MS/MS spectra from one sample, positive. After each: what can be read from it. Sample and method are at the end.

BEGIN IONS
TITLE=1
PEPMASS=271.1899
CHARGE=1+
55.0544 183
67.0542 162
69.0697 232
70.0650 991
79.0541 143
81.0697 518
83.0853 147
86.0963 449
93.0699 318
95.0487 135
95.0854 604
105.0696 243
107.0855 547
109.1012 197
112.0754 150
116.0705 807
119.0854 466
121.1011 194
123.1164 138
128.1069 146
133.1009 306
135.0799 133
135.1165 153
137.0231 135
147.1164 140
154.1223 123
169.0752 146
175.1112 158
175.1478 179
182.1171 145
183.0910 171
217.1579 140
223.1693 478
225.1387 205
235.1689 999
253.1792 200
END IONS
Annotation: Mass differences fit H2O to 253.1792, 2 H2O to 235.1689, 3 H2O to 217.1579. Low-mass fragments fit 135.1165 C10H15+, 123.1164 C9H15+, 121.1011 C9H13+, 109.1012 C8H13+, 107.0855 C8H11+, 95.0854 C7H11+, 95.0487 C6H7O+, 93.0699 C7H9+, 86.0963 C5H12N+, 83.0853 C6H11+, 81.0697 C6H9+, 79.0541 C6H7+, 70.0650 C4H8N+, 69.0697 C5H9+, 67.0542 C5H7+, 55.0544 C4H7+. Formula: undetermined. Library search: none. tR 4.3 min.

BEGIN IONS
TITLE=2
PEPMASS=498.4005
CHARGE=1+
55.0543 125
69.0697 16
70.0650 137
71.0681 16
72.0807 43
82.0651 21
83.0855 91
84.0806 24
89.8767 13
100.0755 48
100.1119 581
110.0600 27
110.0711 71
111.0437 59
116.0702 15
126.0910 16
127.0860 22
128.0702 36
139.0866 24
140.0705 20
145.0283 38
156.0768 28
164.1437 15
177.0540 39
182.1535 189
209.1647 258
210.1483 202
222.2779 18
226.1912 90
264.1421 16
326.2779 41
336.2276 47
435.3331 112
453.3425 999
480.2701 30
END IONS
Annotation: Mass differences fit C2H7N to 453.3425. Low-mass fragments fit 111.0437 C6H7O2+, 110.0711 C5H8N3+, 100.1119 C6H14N+, 83.0855 C6H11+, 70.0650 C4H8N+, 55.0543 C4H7+. Formula candidates: C26H52N5O4+, score 0.35. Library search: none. tR 4.2 min.

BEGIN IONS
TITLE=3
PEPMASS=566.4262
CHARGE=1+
55.0544 11
69.0698 123 C5H9+
70.0649 22
79.0540 56 C6H7+
84.0806 19
86.0961 18
89.0595 21
96.0806 318 C6H10N+
97.0647 22
113.1072 158 C6H13N2+
114.0912 976 C6H12NO+
115.0742 12
132.1019 10
208.1807 24
209.1644 301 C12H21N2O+
210.1465 13
226.1907 100 C12H24N3O+
227.1741 54
228.1590 140 C12H22NO3+
321.2636 24
322.2482 162 C18H32N3O2+
339.2752 52 C18H35N4O2+
340.2586 14
341.2413 39
435.3314 82 C24H43N4O3+
452.3578 19
453.3425 34
548.4152 208 C30H54N5O4+ (H2O lost)
566.4261 999 C30H56N5O5+ (precursor)
END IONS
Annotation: [M+H]+ of C30H55N5O5; best candidate, uncertain: O=C1CCCCCNC(=O)CCCCCNC(=O)CCCCCNC(=O)CCCCCNC(=O)CCCCCN1. tR 4.3 min.
Ranked candidates for C30H55N5O5 [M+H]+: 0.57 O=C1CCCCCNC(=O)CCCCCNC(=O)CCCCCNC(=O)CCCCCNC(=O)CCCCCN1 | 0.43 none of these

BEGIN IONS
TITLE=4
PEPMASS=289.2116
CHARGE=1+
51.8950 55
55.0543 88 C4H7+
58.0652 55 C3H8N+
67.0542 168 C5H7+
69.0699 102 C5H9+
70.0650 60 C4H8N+
71.0491 69 C4H7O+
76.0394 273 C2H6NO2+
79.0541 124 C6H7+
81.0697 223 C6H9+
83.0490 81 C5H7O+
84.0809 53 C5H10N+
86.0965 90 C5H12N+
91.0645 135
93.0695 91 C7H9+
95.0488 175 C6H7O+
97.0645 50 C6H9O+
105.0697 107 C8H9+
107.0854 81 C8H11+
109.1011 577 C8H13+
121.1008 113 C9H13+
123.1167 195 C9H15+
129.0697 95 C10H9+
133.0644 64 C9H9O+
133.1013 93 C10H13+
151.1119 116 C10H15O+
172.1288 58
180.1380 105 C11H18NO+
189.1272 68 C13H17O+
226.1431 999 C12H20NO3+ (C2H9NO lost)
END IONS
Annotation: Best ion formula, uncertain: C14H29N2O4+. The call may need more than this one scan. tR 4.2 min.

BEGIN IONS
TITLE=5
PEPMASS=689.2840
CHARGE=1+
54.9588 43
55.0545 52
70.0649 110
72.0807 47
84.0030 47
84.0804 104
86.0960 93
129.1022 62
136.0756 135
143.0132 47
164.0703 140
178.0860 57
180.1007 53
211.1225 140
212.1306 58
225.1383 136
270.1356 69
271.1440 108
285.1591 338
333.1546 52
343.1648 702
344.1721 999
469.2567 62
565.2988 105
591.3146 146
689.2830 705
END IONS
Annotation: Low-mass fragments fit 136.0756 C8H10NO+, 129.1022 C6H13N2O+, 86.0960 C5H12N+, 84.0804 C5H10N+, 70.0649 C4H8N+, 55.0545 C4H7+. Formula candidates: C41H41N2O8+, score 0.12. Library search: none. tR 4.4 min.

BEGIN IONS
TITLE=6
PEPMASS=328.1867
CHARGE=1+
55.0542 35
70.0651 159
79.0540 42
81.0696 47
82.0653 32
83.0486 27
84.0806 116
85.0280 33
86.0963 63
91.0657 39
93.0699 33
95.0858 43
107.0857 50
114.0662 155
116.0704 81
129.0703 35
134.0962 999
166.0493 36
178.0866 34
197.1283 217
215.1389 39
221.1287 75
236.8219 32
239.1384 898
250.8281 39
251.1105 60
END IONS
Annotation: Low-mass fragments fit 134.0962 C9H12N+, 116.0704 C5H10NO2+, 114.0662 C4H8N3O+, 107.0857 C8H11+, 86.0963 C5H12N+, 84.0806 C5H10N+, 70.0651 C4H8N+. Formula candidates: C15H26N3O5+, score 0.10. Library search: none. tR 4.3 min.

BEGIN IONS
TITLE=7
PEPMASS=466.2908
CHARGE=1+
55.0544 26
67.0542 17
69.0699 42 C5H9+
70.0650 14
79.0540 13
81.0696 23
83.0602 53 C4H7N2+
93.0445 34
93.0700 20
95.0602 58 C5H7N2+
97.1012 25
105.0698 12
107.0853 20
110.0711 999 C5H8N3+
125.0957 11
156.0766 427 C6H10N3O2+
184.0722 12
285.1604 12
340.0393 12
344.1736 10
466.2901 520 C24H40N3O6+ (precursor)
END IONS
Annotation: Best ion formula, uncertain: C24H40N3O6+. Likely class: Carboxylic acids and derivatives. tR 4.5 min.

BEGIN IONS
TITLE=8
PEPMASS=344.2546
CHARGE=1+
55.0544 35
65.0844 17
67.0541 19
69.0698 33
70.0650 35
72.0807 553 C4H10N+
81.0697 14
84.0803 22
85.0282 70 C4H5O2+
86.0963 999 C5H12N+
89.0597 17
93.0696 18
95.0853 59 C7H11+
107.0489 16
108.1017 16
111.0550 13
116.0704 17
118.0666 15
132.1014 35
147.0791 15
185.1646 424 C10H21N2O+
199.1804 23
213.1593 300 C11H21N2O2+
227.1744 23
231.1699 33
245.1837 26
272.2934 18
278.3105 17
310.1663 16
312.3332 18
END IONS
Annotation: Tentatively Val-Leu-Ile, CCC(C)C(NC(=O)C(CC(C)C)NC(=O)C(N)C(C)C)C(=O)O or a related isomer (C17H33N3O4, [M+H]+). Likely class: Polypeptides. tR 4.2 min.
Ranked candidates for C17H33N3O4 [M+H]+: 0.06 Val-Ile-Ile, CCC(C)C(NC(=O)C(NC(=O)C(N)C(C)C)C(C)CC)C(=O)O | 0.04 Val-Ile-Leu, CCC(C)C(NC(=O)C(N)C(C)C)C(=O)NC(CC(C)C)C(=O)O | 0.03 Val-Leu-Ile, CCC(C)C(NC(=O)C(CC(C)C)NC(=O)C(N)C(C)C)C(=O)O | 0.87 none of these

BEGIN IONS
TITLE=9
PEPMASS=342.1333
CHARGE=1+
55.0544 28
67.0541 36
70.0650 330 C4H8N+
72.0807 83 C4H10N+
81.0697 56 C6H9+
83.0571 24
84.0807 110 C5H10N+
86.0964 190 C5H12N+
93.0446 27
95.0490 78 C6H7O+
95.0845 25
97.0647 27
105.0693 25
107.0490 999 C7H7O+
107.0854 44 C8H11+
110.0709 138
114.0547 56 C5H8NO2+
116.0704 258 C5H10NO2+
123.0440 61 C7H7O2+
129.1024 57
134.0966 57 C9H12N+
156.0777 34
179.0708 39
205.0488 80 C11H9O4+
214.2704 32
219.0650 179 C12H11O4+
227.1363 41
280.1017 32
296.1759 38
297.1446 79
325.1065 339 C19H17O5+ (NH3 lost)
342.1328 659 C19H20NO5+ (precursor)
END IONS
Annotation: Best ion formula, uncertain: C19H20NO5+. tR 4.2 min.
Ranked candidates for C19H19NO5 [M+H]+: 0.20 O=C1CC(c2ccc(O)cc2)Oc2cc(O)c(C3CCCN3)c(O)c21 | 0.03 NCCc1cc(O)c(O)c2c(=O)cc(CCc3ccc(O)cc3)oc12 (in silico) | 0.77 none of these

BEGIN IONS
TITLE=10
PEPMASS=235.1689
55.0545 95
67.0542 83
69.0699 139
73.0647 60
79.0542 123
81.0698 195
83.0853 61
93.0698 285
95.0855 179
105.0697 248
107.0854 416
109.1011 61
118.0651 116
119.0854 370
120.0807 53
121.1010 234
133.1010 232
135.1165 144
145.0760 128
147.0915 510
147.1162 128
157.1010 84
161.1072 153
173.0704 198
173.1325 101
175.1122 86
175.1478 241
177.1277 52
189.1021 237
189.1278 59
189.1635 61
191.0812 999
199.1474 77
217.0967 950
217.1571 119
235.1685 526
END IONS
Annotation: Best ion formula, uncertain: C15H23O2+. tR 4.3 min.

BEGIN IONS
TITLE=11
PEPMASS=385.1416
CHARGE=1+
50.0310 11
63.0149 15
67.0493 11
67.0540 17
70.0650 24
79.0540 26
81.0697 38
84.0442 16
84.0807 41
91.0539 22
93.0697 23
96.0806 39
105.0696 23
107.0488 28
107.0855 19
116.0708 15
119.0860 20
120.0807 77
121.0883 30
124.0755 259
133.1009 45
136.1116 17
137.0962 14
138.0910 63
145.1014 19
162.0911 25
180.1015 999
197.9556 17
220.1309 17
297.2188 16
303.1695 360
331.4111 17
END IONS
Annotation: Formula candidates: C17H25N2O6S+, score 0.55. Top candidate: [M+H]+ of C17H24N2O6S. If C17H25N2O6S+: fragments: 303.1695 C17H23N2O3+, 180.1015 C10H14NO2+, 138.0910 C8H12NO+, 133.1009 C10H13+, 124.0755 C7H10NO+, 120.0807 C8H10N+, 84.0807 C5H10N+. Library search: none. tR 4.5 min.

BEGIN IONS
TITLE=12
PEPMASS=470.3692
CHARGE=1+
55.0544 78 C4H7+
70.0651 274 C4H8N+
83.0852 52 C6H11+
84.0806 155 C5H10N+
86.0963 64 C5H12N+
100.1120 685 C6H14N+
110.0714 111 C5H8N3+
112.0748 70 C6H10NO+
127.0499 60 C5H7N2O2+
177.0552 60 C10H9O3+
178.8747 62
182.1533 153 C11H20NO+
209.1640 271 C12H21N2O+
210.1486 172 C12H20NO2+
383.0027 69
435.3304 99
453.3430 999 C24H45N4O4+ (NH3 lost)
END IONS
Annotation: [M+NH4]+ of C24H44N4O4; best candidate, uncertain: O=C1CCCCC(=O)NCCCCCCNC(=O)CCCCC(=O)NCCCCCCN1. Likely class: Lactams. tR 4.2 min.
Ranked candidates for C24H44N4O4 [M+NH4]+: 0.56 O=C1CCCCC(=O)NCCCCCCNC(=O)CCCCC(=O)NCCCCCCN1 | 0.44 none of these

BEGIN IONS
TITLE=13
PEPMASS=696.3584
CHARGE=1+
110.0600 50 C6H8NO+
122.0600 104 C7H8NO+
124.0757 62 C7H10NO+
136.0757 104 C8H10NO+
140.0704 200 C7H10NO2+
148.0753 65 C9H10NO+
164.0702 66 C9H10NO2+
166.0860 419 C9H12NO2+
174.0549 99 C10H8NO2+
176.0703 77 C10H10NO2+
204.0655 82 C11H10NO3+
239.1176 67 C15H15N2O+
251.1173 95 C16H15N2O+
263.1172 123 C17H15N2O+
265.1326 193 C17H17N2O+
271.1433 57 C16H19N2O2+
279.1118 463 C17H15N2O2+
293.1281 63 C18H17N2O2+
297.1223 268 C17H17N2O3+
307.1650 80 C16H23N2O4+
309.1230 343 C18H17N2O3+
310.1308 95 C19H17N3Na+
311.1378 54 C18H19N2O3+
313.1164 55
319.1082 68
337.1174 502 C19H17N2O4+
338.1257 234
339.1329 361 C19H19N2O4+
369.1427 128
371.1595 165 C20H23N2O5+
385.1378 200
478.1967 288 C26H31NaO7+•
510.2210 388
601.2654 53
619.2749 999
651.3015 494 C32H44N4NaO9+ (C2H7N lost)
END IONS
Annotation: Best ion formula, uncertain: C34H51N5NaO9+. This ion alone may not settle the call. tR 4.6 min.

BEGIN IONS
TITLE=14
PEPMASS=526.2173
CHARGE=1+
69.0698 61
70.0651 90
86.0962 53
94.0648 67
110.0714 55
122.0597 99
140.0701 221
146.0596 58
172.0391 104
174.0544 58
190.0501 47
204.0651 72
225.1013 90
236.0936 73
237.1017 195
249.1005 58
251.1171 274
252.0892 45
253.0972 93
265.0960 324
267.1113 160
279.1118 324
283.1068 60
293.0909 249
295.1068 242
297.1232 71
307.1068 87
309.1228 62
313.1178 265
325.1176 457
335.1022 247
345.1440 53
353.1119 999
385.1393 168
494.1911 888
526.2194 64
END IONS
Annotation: Mass differences fit CH4O to 494.1911. Low-mass fragments fit 140.0701 C7H10NO2+, 122.0597 C7H8NO+, 110.0714 C5H8N3+, 94.0648 C6H8N+, 86.0962 C5H12N+, 70.0651 C4H8N+, 69.0698 C5H9+. Formula candidates: C27H32N3O8+, score 0.33. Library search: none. tR 4.4 min.

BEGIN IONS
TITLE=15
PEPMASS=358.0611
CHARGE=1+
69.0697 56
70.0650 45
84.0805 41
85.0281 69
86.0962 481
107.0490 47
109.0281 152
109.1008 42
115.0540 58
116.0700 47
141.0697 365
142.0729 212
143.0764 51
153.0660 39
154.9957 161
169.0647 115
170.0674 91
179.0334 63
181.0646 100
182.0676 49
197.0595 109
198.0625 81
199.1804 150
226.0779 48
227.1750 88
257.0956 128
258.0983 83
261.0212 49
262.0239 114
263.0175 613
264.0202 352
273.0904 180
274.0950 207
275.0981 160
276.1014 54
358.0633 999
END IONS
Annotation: Reads as metal adduct ion. tR 4.4 min.

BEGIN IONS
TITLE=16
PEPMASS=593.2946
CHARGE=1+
52.0224 30
70.0651 109 C4H8N+
72.0806 57 C4H10N+
84.0806 81 C5H10N+
86.0967 51 C5H12N+
94.0647 63 C6H8N+
120.0802 36
122.0597 79 C7H8NO+
136.0756 338 C8H10NO+
140.0703 176 C7H10NO2+
148.0755 163 C9H10NO+
164.0704 574 C9H10NO2+
166.0861 305 C9H12NO2+
224.1293 38
239.1170 102 C15H15N2O+
251.1198 39
252.1253 53
253.1329 58 C16H17N2O+
265.1335 41 C17H17N2O+
283.1444 59 C17H19N2O2+
287.1379 152 C16H19N2O3+
293.1270 78 C18H17N2O2+
307.1651 130 C16H23N2O4+
311.1385 852 C18H19N2O3+
312.1451 142
313.1543 210 C18H21N2O3+
452.1542 65
452.2172 999 C25H30N3O5+
593.2969 219 C32H41N4O7+ (precursor)
END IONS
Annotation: Likely formula C32H40N4O7 ([M+H]+, ion C32H41N4O7+). Likely class: Tetrapyrroles and derivatives. tR 4.4 min.

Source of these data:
Organism or sample type: Mus musculus
Acquired on: Q Exactive
Preparation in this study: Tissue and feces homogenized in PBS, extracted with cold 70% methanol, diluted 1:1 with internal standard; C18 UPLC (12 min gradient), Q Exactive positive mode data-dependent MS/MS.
Genotype: wild type
Extract: 70% methanol
Material: feces
Study: BAAT knockout mouse metabolome
Repository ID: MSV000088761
